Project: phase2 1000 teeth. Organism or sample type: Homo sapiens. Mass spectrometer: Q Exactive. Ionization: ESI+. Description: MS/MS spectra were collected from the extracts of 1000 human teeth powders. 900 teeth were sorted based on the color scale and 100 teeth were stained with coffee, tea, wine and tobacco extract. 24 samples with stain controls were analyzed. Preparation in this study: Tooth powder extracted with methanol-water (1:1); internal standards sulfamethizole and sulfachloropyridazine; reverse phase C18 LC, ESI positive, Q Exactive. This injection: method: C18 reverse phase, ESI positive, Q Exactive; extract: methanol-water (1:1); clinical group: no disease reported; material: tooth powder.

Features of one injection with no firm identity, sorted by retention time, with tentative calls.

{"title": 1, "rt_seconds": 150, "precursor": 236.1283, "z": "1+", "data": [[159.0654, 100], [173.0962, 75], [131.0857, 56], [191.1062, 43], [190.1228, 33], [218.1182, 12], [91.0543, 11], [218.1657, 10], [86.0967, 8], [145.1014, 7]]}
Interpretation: Ion C13H18NO3+, likely [M+H]+ of C13H17NO3; structure open. Estimated probability 0.71.
Fragment ions: m/z 86.0967 C5H12N+ | m/z 91.0543 C7H7+ | m/z 131.0857 C10H11+ | m/z 145.1014 C11H13+ | m/z 173.0962 C12H13O+ | m/z 190.1228 C12H16NO+ | m/z 191.1062 C12H15O2+ | m/z 218.1182 C13H16NO2+

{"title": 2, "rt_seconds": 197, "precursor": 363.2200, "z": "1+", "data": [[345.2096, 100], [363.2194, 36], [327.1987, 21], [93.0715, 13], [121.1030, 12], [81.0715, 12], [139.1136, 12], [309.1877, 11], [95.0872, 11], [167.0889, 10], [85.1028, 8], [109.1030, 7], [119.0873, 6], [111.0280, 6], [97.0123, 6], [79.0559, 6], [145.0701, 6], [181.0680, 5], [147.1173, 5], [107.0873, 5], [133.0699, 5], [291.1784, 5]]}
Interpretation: Precursor loses H2O to 345.2096, 2 H2O to 327.1987, 3 H2O to 309.1877. Fragments with one fitting formula: 147.1173 C11H15+.

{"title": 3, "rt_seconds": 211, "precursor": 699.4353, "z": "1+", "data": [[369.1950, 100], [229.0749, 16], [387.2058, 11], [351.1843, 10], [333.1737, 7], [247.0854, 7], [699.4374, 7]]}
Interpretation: Formula candidates: C39H65NaO7P+ (100% of fragment height).

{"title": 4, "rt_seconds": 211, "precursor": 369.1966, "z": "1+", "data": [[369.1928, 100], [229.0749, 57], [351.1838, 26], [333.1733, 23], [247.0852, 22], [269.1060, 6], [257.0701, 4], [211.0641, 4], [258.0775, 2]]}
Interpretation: Likely metal adduct ion. Estimated probability 0.60.

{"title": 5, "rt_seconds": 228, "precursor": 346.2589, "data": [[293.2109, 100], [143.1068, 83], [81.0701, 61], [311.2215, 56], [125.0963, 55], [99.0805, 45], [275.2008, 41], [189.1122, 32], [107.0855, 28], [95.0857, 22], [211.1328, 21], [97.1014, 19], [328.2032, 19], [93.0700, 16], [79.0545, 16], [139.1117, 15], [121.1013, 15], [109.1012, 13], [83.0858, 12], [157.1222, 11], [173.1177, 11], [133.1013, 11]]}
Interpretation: Tentative composition C18H36NO5+. Estimated probability 0.53.
Fragment ions: m/z 79.0545 C6H7+ | m/z 81.0701 C6H9+ | m/z 83.0858 C6H11+ | m/z 93.0700 C7H9+ | m/z 95.0857 C7H11+ | m/z 97.1014 C7H13+ | m/z 99.0805 C6H11O+ | m/z 107.0855 C8H11+ | m/z 109.1012 C8H13+ | m/z 121.1013 C9H13+ | m/z 125.0963 C8H13O+ | m/z 133.1013 C10H13+ | m/z 139.1117 C9H15O+ | m/z 143.1068 C8H15O2+ | m/z 157.1222 C9H17O2+ | m/z 173.1177 C9H17O3+ | m/z 189.1122 C9H17O4+ | m/z 275.2008 C18H27O2+ | m/z 293.2109 C18H29O3+ | m/z 311.2215 C18H31O4+

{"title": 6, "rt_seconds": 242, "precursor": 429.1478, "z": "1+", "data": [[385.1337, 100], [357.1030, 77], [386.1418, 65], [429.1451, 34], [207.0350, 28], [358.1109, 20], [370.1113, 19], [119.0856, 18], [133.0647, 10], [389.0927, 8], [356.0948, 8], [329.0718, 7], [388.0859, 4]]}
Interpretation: Formula candidates: C22H25N2O5S+ (88% of fragment height). Top candidate: [M+H]+ of C22H24N2O5S. Under C22H25N2O5S+: assigned ions: 386.1418 C21H24NO4S+, 370.1113 C20H20NO4S+, 358.1109 C19H20NO4S+, 356.0948 C19H18NO4S+, 133.0647 C9H9O+, 119.0856 C9H11+. Precursor loses HNCO to 386.1418.

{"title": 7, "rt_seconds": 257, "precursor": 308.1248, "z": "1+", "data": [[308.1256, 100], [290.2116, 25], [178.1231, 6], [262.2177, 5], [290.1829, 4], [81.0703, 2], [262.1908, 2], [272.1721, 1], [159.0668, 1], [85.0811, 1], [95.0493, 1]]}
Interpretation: The ion is C17H19NNaO3+. Another ion of the same compound would help confirm this.

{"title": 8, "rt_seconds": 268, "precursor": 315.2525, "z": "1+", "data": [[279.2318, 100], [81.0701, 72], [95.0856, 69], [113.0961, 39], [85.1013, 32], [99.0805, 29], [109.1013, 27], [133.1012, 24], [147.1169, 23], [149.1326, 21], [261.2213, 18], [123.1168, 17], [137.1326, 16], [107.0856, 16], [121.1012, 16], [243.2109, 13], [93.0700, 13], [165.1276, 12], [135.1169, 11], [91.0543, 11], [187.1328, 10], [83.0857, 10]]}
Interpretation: Ion C18H35O4+, likely [M+H]+ of C18H34O4; structure open. Class: Fatty Acyls. Estimated probability 0.92.
Fragment ions: m/z 81.0701 C6H9+ | m/z 83.0857 C6H11+ | m/z 85.1013 C6H13+ | m/z 91.0543 C7H7+ | m/z 93.0700 C7H9+ | m/z 95.0856 C7H11+ | m/z 99.0805 C6H11O+ | m/z 107.0856 C8H11+ | m/z 109.1013 C8H13+ | m/z 113.0961 C7H13O+ | m/z 121.1012 C9H13+ | m/z 123.1168 C9H15+ | m/z 133.1012 C10H13+ | m/z 135.1169 C10H15+ | m/z 137.1326 C10H17+ | m/z 147.1169 C11H15+ | m/z 149.1326 C11H17+ | m/z 165.1276 C11H17O+ | m/z 187.1328 C10H19O3+ | m/z 243.2109 C18H27+ | m/z 261.2213 C18H29O+ | m/z 279.2318 C18H31O2+
